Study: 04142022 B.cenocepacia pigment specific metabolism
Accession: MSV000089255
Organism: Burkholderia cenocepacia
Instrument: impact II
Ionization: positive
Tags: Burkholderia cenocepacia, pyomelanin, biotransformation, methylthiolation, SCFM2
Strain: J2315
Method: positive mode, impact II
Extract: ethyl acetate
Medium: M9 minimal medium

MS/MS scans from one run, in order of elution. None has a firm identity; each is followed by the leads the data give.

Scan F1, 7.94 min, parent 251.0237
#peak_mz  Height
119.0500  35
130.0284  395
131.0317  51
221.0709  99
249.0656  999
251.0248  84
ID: The ion is C12H8N2NaOS+. Another ion of the same compound would help confirm this. Some main peaks are unassigned, so the spectrum may be mixed.

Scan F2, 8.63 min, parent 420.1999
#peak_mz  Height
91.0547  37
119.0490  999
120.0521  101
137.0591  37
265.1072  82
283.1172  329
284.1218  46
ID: C22H30NO7+; most likely C22H26O7 as [M+NH4]+. No structure assigned. Estimated probability 0.90.
Peak formulas, by exact mass: 119.0490 C8H7O+; 265.1072 C14H17O5+ (C8H13NO2 lost); 283.1172 C14H19O6+ (C8H11NO lost)

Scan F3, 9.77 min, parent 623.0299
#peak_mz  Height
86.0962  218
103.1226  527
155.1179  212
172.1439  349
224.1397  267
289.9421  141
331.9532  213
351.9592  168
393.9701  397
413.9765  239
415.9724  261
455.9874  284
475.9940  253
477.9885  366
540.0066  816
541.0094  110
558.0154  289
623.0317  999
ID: Small ions: 103.1226 C5H15N2+, 86.0962 C5H12N+. Commonly read as 86.0962 (leucine or isoleucine immonium), though other structures fit. Formula: undetermined. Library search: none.
